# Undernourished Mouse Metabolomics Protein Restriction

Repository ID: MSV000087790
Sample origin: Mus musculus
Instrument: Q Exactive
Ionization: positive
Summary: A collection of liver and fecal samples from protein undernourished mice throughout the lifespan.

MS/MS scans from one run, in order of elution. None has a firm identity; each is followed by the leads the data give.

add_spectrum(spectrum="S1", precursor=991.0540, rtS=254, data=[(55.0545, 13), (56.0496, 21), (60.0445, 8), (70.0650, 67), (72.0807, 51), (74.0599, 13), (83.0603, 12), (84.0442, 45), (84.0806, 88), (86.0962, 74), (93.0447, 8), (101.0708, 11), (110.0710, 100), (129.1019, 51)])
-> By mass alone: 129.1019 C6H13N2O+, 110.0710 C5H8N3+, 101.0708 C4H9N2O+, 93.0447 C5H5N2+, 86.0962 C5H12N+, 84.0806 C5H10N+, 84.0442 C4H6NO+, 83.0603 C4H7N2+, 74.0599 C3H8NO+, 72.0807 C4H10N+, 70.0650 C4H8N+, 60.0445 C2H6NO+, 56.0496 C3H6N+, 55.0545 C4H7+. Often a marker: 110.0710 (histidine immonium), 86.0962 (leucine or isoleucine immonium), 84.0806 (lysine or pipecolate immonium); isomers are possible.

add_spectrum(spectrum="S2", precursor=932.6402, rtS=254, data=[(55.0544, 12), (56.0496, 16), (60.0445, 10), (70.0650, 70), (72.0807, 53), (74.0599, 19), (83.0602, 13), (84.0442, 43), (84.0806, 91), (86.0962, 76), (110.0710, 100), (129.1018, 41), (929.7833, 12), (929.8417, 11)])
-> By mass alone: 129.1018 C6H13N2O+, 110.0710 C5H8N3+, 86.0962 C5H12N+, 84.0806 C5H10N+, 84.0442 C4H6NO+, 83.0602 C4H7N2+, 74.0599 C3H8NO+, 72.0807 C4H10N+, 70.0650 C4H8N+, 60.0445 C2H6NO+, 56.0496 C3H6N+, 55.0544 C4H7+. Often a marker: 110.0710 (histidine immonium), 86.0962 (leucine or isoleucine immonium), 84.0806 (lysine or pipecolate immonium); isomers are possible.

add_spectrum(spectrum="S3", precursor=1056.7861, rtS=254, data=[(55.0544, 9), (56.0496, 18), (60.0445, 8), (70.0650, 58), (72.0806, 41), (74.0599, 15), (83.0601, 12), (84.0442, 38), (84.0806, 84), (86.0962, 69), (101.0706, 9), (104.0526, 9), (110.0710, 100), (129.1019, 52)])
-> By mass alone: 129.1019 C6H13N2O+, 110.0710 C5H8N3+, 101.0706 C4H9N2O+, 86.0962 C5H12N+, 84.0806 C5H10N+, 84.0442 C4H6NO+, 83.0601 C4H7N2+, 74.0599 C3H8NO+, 72.0806 C4H10N+, 70.0650 C4H8N+, 60.0445 C2H6NO+, 56.0496 C3H6N+, 55.0544 C4H7+. Often a marker: 110.0710 (histidine immonium), 86.0962 (leucine or isoleucine immonium), 84.0806 (lysine or pipecolate immonium); isomers are possible.

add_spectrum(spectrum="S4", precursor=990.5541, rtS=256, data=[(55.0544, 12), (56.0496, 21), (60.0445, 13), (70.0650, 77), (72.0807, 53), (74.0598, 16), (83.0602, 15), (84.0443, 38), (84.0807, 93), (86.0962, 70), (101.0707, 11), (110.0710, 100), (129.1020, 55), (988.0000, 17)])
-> By mass alone: 129.1020 C6H13N2O+, 110.0710 C5H8N3+, 101.0707 C4H9N2O+, 86.0962 C5H12N+, 84.0807 C5H10N+, 84.0443 C4H6NO+, 83.0602 C4H7N2+, 74.0598 C3H8NO+, 72.0807 C4H10N+, 70.0650 C4H8N+, 60.0445 C2H6NO+, 56.0496 C3H6N+, 55.0544 C4H7+. Often a marker: 110.0710 (histidine immonium), 86.0962 (leucine or isoleucine immonium), 84.0807 (lysine or pipecolate immonium); isomers are possible.

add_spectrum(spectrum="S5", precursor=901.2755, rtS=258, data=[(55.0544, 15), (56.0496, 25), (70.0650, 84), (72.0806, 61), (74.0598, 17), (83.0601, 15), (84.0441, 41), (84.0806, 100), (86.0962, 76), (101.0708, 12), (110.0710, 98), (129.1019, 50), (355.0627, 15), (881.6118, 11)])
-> By mass alone: 129.1019 C6H13N2O+, 110.0710 C5H8N3+, 101.0708 C4H9N2O+, 86.0962 C5H12N+, 84.0806 C5H10N+, 84.0441 C4H6NO+, 83.0601 C4H7N2+, 74.0598 C3H8NO+, 72.0806 C4H10N+, 70.0650 C4H8N+, 56.0496 C3H6N+, 55.0544 C4H7+. Often a marker: 110.0710 (histidine immonium), 86.0962 (leucine or isoleucine immonium), 84.0806 (lysine or pipecolate immonium); isomers are possible.

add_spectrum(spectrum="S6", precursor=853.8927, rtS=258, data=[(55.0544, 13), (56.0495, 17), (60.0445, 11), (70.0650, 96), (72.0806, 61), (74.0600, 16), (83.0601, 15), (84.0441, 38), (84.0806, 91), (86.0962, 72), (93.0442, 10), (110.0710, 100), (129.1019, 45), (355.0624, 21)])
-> By mass alone: 129.1019 C6H13N2O+, 110.0710 C5H8N3+, 93.0442 C5H5N2+, 86.0962 C5H12N+, 84.0806 C5H10N+, 84.0441 C4H6NO+, 83.0601 C4H7N2+, 74.0600 C3H8NO+, 72.0806 C4H10N+, 70.0650 C4H8N+, 60.0445 C2H6NO+, 56.0495 C3H6N+, 55.0544 C4H7+. Often a marker: 110.0710 (histidine immonium), 86.0962 (leucine or isoleucine immonium), 84.0806 (lysine or pipecolate immonium); isomers are possible.

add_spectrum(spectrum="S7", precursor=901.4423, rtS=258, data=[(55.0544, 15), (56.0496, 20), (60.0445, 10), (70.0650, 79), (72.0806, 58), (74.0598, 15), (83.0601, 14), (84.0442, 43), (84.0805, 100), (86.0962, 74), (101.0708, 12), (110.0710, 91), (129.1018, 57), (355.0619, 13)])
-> By mass alone: 129.1018 C6H13N2O+, 110.0710 C5H8N3+, 101.0708 C4H9N2O+, 86.0962 C5H12N+, 84.0805 C5H10N+, 84.0442 C4H6NO+, 83.0601 C4H7N2+, 74.0598 C3H8NO+, 72.0806 C4H10N+, 70.0650 C4H8N+, 60.0445 C2H6NO+, 56.0496 C3H6N+, 55.0544 C4H7+. Often a marker: 110.0710 (histidine immonium), 86.0962 (leucine or isoleucine immonium), 84.0805 (lysine or pipecolate immonium); isomers are possible.

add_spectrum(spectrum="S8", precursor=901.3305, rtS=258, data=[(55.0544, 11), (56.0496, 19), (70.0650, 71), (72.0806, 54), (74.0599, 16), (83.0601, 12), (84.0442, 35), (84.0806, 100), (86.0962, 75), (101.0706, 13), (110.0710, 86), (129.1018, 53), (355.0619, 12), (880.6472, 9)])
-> By mass alone: 129.1018 C6H13N2O+, 110.0710 C5H8N3+, 101.0706 C4H9N2O+, 86.0962 C5H12N+, 84.0806 C5H10N+, 84.0442 C4H6NO+, 83.0601 C4H7N2+, 74.0599 C3H8NO+, 72.0806 C4H10N+, 70.0650 C4H8N+, 56.0496 C3H6N+, 55.0544 C4H7+. Often a marker: 110.0710 (histidine immonium), 86.0962 (leucine or isoleucine immonium), 84.0806 (lysine or pipecolate immonium); isomers are possible.

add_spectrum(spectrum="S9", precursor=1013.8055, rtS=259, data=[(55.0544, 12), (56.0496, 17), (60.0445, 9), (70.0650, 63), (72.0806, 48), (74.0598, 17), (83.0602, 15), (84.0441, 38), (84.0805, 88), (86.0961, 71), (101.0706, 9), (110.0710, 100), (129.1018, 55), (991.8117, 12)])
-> By mass alone: 129.1018 C6H13N2O+, 110.0710 C5H8N3+, 101.0706 C4H9N2O+, 86.0961 C5H12N+, 84.0805 C5H10N+, 84.0441 C4H6NO+, 83.0602 C4H7N2+, 74.0598 C3H8NO+, 72.0806 C4H10N+, 70.0650 C4H8N+, 60.0445 C2H6NO+, 56.0496 C3H6N+, 55.0544 C4H7+. Often a marker: 110.0710 (histidine immonium), 86.0961 (leucine or isoleucine immonium), 84.0805 (lysine or pipecolate immonium); isomers are possible.

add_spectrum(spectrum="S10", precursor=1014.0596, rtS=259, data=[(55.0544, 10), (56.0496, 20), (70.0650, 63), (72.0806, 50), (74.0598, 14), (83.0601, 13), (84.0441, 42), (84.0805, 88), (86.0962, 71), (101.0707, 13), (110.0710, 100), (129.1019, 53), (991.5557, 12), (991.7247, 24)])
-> By mass alone: 129.1019 C6H13N2O+, 110.0710 C5H8N3+, 101.0707 C4H9N2O+, 86.0962 C5H12N+, 84.0805 C5H10N+, 84.0441 C4H6NO+, 83.0601 C4H7N2+, 74.0598 C3H8NO+, 72.0806 C4H10N+, 70.0650 C4H8N+, 56.0496 C3H6N+, 55.0544 C4H7+. Often a marker: 110.0710 (histidine immonium), 86.0962 (leucine or isoleucine immonium), 84.0805 (lysine or pipecolate immonium); isomers are possible.

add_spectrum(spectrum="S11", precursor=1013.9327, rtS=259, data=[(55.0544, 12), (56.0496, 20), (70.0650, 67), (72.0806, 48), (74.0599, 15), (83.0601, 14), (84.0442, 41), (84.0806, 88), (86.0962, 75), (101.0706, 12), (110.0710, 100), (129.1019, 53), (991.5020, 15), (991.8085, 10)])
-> By mass alone: 129.1019 C6H13N2O+, 110.0710 C5H8N3+, 101.0706 C4H9N2O+, 86.0962 C5H12N+, 84.0806 C5H10N+, 84.0442 C4H6NO+, 83.0601 C4H7N2+, 74.0599 C3H8NO+, 72.0806 C4H10N+, 70.0650 C4H8N+, 56.0496 C3H6N+, 55.0544 C4H7+. Often a marker: 110.0710 (histidine immonium), 86.0962 (leucine or isoleucine immonium), 84.0806 (lysine or pipecolate immonium); isomers are possible.

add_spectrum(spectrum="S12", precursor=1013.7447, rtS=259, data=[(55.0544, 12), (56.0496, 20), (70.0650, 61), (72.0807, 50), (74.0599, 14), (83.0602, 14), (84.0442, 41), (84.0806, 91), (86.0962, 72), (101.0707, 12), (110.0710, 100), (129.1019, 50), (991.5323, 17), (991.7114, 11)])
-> By mass alone: 129.1019 C6H13N2O+, 110.0710 C5H8N3+, 101.0707 C4H9N2O+, 86.0962 C5H12N+, 84.0806 C5H10N+, 84.0442 C4H6NO+, 83.0602 C4H7N2+, 74.0599 C3H8NO+, 72.0807 C4H10N+, 70.0650 C4H8N+, 56.0496 C3H6N+, 55.0544 C4H7+. Often a marker: 110.0710 (histidine immonium), 86.0962 (leucine or isoleucine immonium), 84.0806 (lysine or pipecolate immonium); isomers are possible.

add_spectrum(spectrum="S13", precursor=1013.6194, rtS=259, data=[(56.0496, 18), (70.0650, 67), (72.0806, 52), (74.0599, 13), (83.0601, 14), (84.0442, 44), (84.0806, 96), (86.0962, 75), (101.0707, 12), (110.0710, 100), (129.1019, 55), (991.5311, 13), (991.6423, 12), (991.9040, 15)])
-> By mass alone: 129.1019 C6H13N2O+, 110.0710 C5H8N3+, 101.0707 C4H9N2O+, 86.0962 C5H12N+, 84.0806 C5H10N+, 84.0442 C4H6NO+, 83.0601 C4H7N2+, 74.0599 C3H8NO+, 72.0806 C4H10N+, 70.0650 C4H8N+, 56.0496 C3H6N+. Often a marker: 110.0710 (histidine immonium), 86.0962 (leucine or isoleucine immonium), 84.0806 (lysine or pipecolate immonium); isomers are possible.

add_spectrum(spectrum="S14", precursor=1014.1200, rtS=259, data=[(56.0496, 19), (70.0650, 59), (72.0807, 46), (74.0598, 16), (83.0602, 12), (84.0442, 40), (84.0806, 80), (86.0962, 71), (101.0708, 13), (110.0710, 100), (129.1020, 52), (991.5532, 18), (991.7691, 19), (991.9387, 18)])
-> By mass alone: 129.1020 C6H13N2O+, 110.0710 C5H8N3+, 101.0708 C4H9N2O+, 86.0962 C5H12N+, 84.0806 C5H10N+, 84.0442 C4H6NO+, 83.0602 C4H7N2+, 74.0598 C3H8NO+, 72.0807 C4H10N+, 70.0650 C4H8N+, 56.0496 C3H6N+. Often a marker: 110.0710 (histidine immonium), 86.0962 (leucine or isoleucine immonium), 84.0806 (lysine or pipecolate immonium); isomers are possible.

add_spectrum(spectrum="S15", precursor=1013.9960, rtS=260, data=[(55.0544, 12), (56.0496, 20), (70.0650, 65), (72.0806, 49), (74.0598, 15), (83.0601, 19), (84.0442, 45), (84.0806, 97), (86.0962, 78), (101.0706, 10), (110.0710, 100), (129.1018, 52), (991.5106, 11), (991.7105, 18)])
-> By mass alone: 129.1018 C6H13N2O+, 110.0710 C5H8N3+, 101.0706 C4H9N2O+, 86.0962 C5H12N+, 84.0806 C5H10N+, 84.0442 C4H6NO+, 83.0601 C4H7N2+, 74.0598 C3H8NO+, 72.0806 C4H10N+, 70.0650 C4H8N+, 56.0496 C3H6N+, 55.0544 C4H7+. Often a marker: 110.0710 (histidine immonium), 86.0962 (leucine or isoleucine immonium), 84.0806 (lysine or pipecolate immonium); isomers are possible.

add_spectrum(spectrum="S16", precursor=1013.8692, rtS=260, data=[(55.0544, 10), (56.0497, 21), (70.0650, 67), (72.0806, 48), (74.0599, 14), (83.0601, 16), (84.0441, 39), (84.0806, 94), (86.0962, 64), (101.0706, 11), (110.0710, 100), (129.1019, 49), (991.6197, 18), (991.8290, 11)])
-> By mass alone: 129.1019 C6H13N2O+, 110.0710 C5H8N3+, 101.0706 C4H9N2O+, 86.0962 C5H12N+, 84.0806 C5H10N+, 84.0441 C4H6NO+, 83.0601 C4H7N2+, 74.0599 C3H8NO+, 72.0806 C4H10N+, 70.0650 C4H8N+, 56.0497 C3H6N+, 55.0544 C4H7+. Often a marker: 110.0710 (histidine immonium), 86.0962 (leucine or isoleucine immonium), 84.0806 (lysine or pipecolate immonium); isomers are possible.

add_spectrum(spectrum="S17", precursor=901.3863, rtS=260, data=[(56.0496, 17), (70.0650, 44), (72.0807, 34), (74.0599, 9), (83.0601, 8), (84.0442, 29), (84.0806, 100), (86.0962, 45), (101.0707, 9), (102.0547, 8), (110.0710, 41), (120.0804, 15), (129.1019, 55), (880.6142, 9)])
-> By mass alone: 129.1019 C6H13N2O+, 120.0804 C8H10N+, 110.0710 C5H8N3+, 102.0547 C4H8NO2+, 101.0707 C4H9N2O+, 86.0962 C5H12N+, 84.0806 C5H10N+, 84.0442 C4H6NO+, 83.0601 C4H7N2+, 74.0599 C3H8NO+, 72.0807 C4H10N+, 70.0650 C4H8N+, 56.0496 C3H6N+. Often a marker: 110.0710 (histidine immonium), 86.0962 (leucine or isoleucine immonium), 84.0806 (lysine or pipecolate immonium); isomers are possible.

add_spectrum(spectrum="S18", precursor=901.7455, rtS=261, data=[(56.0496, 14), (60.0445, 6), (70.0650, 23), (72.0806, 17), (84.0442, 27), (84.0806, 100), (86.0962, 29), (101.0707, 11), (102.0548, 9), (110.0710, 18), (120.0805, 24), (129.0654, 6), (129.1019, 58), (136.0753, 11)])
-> By mass alone: 136.0753 C8H10NO+, 129.1019 C6H13N2O+, 129.0654 C5H9N2O2+, 120.0805 C8H10N+, 110.0710 C5H8N3+, 102.0548 C4H8NO2+, 101.0707 C4H9N2O+, 86.0962 C5H12N+, 84.0806 C5H10N+, 84.0442 C4H6NO+, 72.0806 C4H10N+, 70.0650 C4H8N+, 60.0445 C2H6NO+, 56.0496 C3H6N+. Often a marker: 120.0805 (phenylalanine immonium), 110.0710 (histidine immonium), 86.0962 (leucine or isoleucine immonium); isomers are possible.

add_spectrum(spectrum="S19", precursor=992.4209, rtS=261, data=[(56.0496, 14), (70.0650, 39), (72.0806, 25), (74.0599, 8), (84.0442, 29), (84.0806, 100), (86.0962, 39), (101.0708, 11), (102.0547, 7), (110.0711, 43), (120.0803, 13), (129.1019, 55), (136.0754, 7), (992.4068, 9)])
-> By mass alone: 136.0754 C8H10NO+, 129.1019 C6H13N2O+, 120.0803 C8H10N+, 110.0711 C5H8N3+, 102.0547 C4H8NO2+, 101.0708 C4H9N2O+, 86.0962 C5H12N+, 84.0806 C5H10N+, 84.0442 C4H6NO+, 74.0599 C3H8NO+, 72.0806 C4H10N+, 70.0650 C4H8N+, 56.0496 C3H6N+. Often a marker: 110.0711 (histidine immonium), 86.0962 (leucine or isoleucine immonium), 84.0806 (lysine or pipecolate immonium); isomers are possible.

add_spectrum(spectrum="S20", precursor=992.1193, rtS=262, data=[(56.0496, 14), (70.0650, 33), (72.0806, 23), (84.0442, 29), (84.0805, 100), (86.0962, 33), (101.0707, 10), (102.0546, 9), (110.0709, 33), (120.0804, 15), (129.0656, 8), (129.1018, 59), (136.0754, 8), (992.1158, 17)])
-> By mass alone: 136.0754 C8H10NO+, 129.1018 C6H13N2O+, 129.0656 C5H9N2O2+, 120.0804 C8H10N+, 110.0709 C5H8N3+, 102.0546 C4H8NO2+, 101.0707 C4H9N2O+, 86.0962 C5H12N+, 84.0805 C5H10N+, 84.0442 C4H6NO+, 72.0806 C4H10N+, 70.0650 C4H8N+, 56.0496 C3H6N+. Often a marker: 120.0804 (phenylalanine immonium), 110.0709 (histidine immonium), 86.0962 (leucine or isoleucine immonium); isomers are possible.

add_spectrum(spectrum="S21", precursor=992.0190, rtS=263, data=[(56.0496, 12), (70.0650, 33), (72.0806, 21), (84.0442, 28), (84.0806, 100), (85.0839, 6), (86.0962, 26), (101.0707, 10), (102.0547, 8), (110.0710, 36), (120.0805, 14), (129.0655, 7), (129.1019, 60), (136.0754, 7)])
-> By mass alone: 136.0754 C8H10NO+, 129.1019 C6H13N2O+, 129.0655 C5H9N2O2+, 120.0805 C8H10N+, 110.0710 C5H8N3+, 102.0547 C4H8NO2+, 101.0707 C4H9N2O+, 86.0962 C5H12N+, 84.0806 C5H10N+, 84.0442 C4H6NO+, 72.0806 C4H10N+, 70.0650 C4H8N+, 56.0496 C3H6N+. Often a marker: 110.0710 (histidine immonium), 86.0962 (leucine or isoleucine immonium), 84.0806 (lysine or pipecolate immonium); isomers are possible.

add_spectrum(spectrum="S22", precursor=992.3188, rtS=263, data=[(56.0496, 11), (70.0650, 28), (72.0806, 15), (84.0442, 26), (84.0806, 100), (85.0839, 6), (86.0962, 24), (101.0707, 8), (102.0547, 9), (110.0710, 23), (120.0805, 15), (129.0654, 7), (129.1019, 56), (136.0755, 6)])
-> By mass alone: 136.0755 C8H10NO+, 129.1019 C6H13N2O+, 129.0654 C5H9N2O2+, 120.0805 C8H10N+, 110.0710 C5H8N3+, 102.0547 C4H8NO2+, 101.0707 C4H9N2O+, 86.0962 C5H12N+, 84.0806 C5H10N+, 84.0442 C4H6NO+, 72.0806 C4H10N+, 70.0650 C4H8N+, 56.0496 C3H6N+. Often a marker: 110.0710 (histidine immonium), 86.0962 (leucine or isoleucine immonium), 84.0806 (lysine or pipecolate immonium); isomers are possible.

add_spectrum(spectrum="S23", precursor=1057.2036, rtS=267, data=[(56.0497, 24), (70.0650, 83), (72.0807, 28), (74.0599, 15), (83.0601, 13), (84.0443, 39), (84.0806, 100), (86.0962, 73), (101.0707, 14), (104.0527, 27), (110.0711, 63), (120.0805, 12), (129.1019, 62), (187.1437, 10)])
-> By mass alone: 129.1019 C6H13N2O+, 120.0805 C8H10N+, 110.0711 C5H8N3+, 101.0707 C4H9N2O+, 86.0962 C5H12N+, 84.0806 C5H10N+, 84.0443 C4H6NO+, 83.0601 C4H7N2+, 74.0599 C3H8NO+, 72.0807 C4H10N+, 70.0650 C4H8N+, 56.0497 C3H6N+. Often a marker: 110.0711 (histidine immonium), 86.0962 (leucine or isoleucine immonium), 84.0806 (lysine or pipecolate immonium); isomers are possible.

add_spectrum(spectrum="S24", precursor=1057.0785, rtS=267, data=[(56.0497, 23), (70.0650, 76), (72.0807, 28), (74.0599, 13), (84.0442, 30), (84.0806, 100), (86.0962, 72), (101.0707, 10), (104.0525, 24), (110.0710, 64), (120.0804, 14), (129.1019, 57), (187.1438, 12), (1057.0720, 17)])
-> By mass alone: 129.1019 C6H13N2O+, 120.0804 C8H10N+, 110.0710 C5H8N3+, 101.0707 C4H9N2O+, 86.0962 C5H12N+, 84.0806 C5H10N+, 84.0442 C4H6NO+, 74.0599 C3H8NO+, 72.0807 C4H10N+, 70.0650 C4H8N+, 56.0497 C3H6N+. Often a marker: 110.0710 (histidine immonium), 86.0962 (leucine or isoleucine immonium), 84.0806 (lysine or pipecolate immonium); isomers are possible.

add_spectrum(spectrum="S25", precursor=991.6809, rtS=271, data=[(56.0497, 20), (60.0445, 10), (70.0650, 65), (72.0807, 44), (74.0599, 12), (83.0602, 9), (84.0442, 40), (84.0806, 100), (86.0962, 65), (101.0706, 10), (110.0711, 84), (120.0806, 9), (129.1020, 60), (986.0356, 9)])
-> By mass alone: 129.1020 C6H13N2O+, 120.0806 C8H10N+, 110.0711 C5H8N3+, 101.0706 C4H9N2O+, 86.0962 C5H12N+, 84.0806 C5H10N+, 84.0442 C4H6NO+, 83.0602 C4H7N2+, 74.0599 C3H8NO+, 72.0807 C4H10N+, 70.0650 C4H8N+, 60.0445 C2H6NO+, 56.0497 C3H6N+. Often a marker: 110.0711 (histidine immonium), 86.0962 (leucine or isoleucine immonium), 84.0806 (lysine or pipecolate immonium); isomers are possible.

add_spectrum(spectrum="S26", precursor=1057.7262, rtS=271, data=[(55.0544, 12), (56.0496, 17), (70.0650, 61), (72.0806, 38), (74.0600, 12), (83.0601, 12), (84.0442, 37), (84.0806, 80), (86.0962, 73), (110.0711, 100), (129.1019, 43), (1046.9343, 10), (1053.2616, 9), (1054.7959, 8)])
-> By mass alone: 129.1019 C6H13N2O+, 110.0711 C5H8N3+, 86.0962 C5H12N+, 84.0806 C5H10N+, 84.0442 C4H6NO+, 83.0601 C4H7N2+, 74.0600 C3H8NO+, 72.0806 C4H10N+, 70.0650 C4H8N+, 56.0496 C3H6N+, 55.0544 C4H7+. Often a marker: 110.0711 (histidine immonium), 86.0962 (leucine or isoleucine immonium), 84.0806 (lysine or pipecolate immonium); isomers are possible.

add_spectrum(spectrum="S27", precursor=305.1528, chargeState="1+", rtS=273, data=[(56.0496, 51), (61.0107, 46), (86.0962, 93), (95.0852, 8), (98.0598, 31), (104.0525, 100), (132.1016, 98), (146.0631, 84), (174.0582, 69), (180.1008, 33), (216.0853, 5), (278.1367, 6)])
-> [M+H]+ of C13H24N2O4S; a weak lead is N-acetyl-methionyl-leucine, CSCCC(NC(C)=O)C(=O)NC(CC(C)C)C(=O)O or something close to it.
Annotated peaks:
  180.1008 = C10H14NO2+
  174.0582 = C7H12NO2S+
  146.0631 = C6H12NOS+
  132.1016 = C6H14NO2+
  104.0525 = C4H10NS+
  98.0598 = C5H8NO+
  95.0852 = C7H11+
  86.0962 = C5H12N+
  61.0107 = C2H5S+
  56.0496 = C3H6N+
Possible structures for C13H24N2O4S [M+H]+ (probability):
  N-acetyl-methionyl-leucine, CSCCC(NC(C)=O)C(=O)NC(CC(C)C)C(=O)O (42%)
  N-acetyl-methionyl-isoleucine, CCC(C)C(NC(=O)C(CCSC)NC(C)=O)C(=O)O (10%)
  something else (48%)

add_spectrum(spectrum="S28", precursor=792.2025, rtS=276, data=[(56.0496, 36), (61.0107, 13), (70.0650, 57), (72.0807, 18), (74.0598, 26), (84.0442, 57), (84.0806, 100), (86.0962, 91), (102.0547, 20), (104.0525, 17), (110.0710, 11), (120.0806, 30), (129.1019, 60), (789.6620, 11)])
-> By mass alone: 129.1019 C6H13N2O+, 120.0806 C8H10N+, 110.0710 C5H8N3+, 102.0547 C4H8NO2+, 86.0962 C5H12N+, 84.0806 C5H10N+, 84.0442 C4H6NO+, 74.0598 C3H8NO+, 72.0807 C4H10N+, 70.0650 C4H8N+, 56.0496 C3H6N+. Often a marker: 120.0806 (phenylalanine immonium), 86.0962 (leucine or isoleucine immonium), 84.0806 (lysine or pipecolate immonium); isomers are possible.

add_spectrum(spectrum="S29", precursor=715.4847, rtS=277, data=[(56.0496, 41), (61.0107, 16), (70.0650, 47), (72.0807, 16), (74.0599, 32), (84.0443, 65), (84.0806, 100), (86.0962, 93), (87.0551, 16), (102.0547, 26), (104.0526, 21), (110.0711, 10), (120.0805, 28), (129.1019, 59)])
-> By mass alone: 129.1019 C6H13N2O+, 120.0805 C8H10N+, 110.0711 C5H8N3+, 102.0547 C4H8NO2+, 87.0551 C3H7N2O+, 86.0962 C5H12N+, 84.0806 C5H10N+, 84.0443 C4H6NO+, 74.0599 C3H8NO+, 72.0807 C4H10N+, 70.0650 C4H8N+, 56.0496 C3H6N+. Often a marker: 120.0805 (phenylalanine immonium), 86.0962 (leucine or isoleucine immonium), 84.0806 (lysine or pipecolate immonium); isomers are possible. Candidate ion formulas, none certain: C36H67N4O10+ (score 0.27, explains 89%).
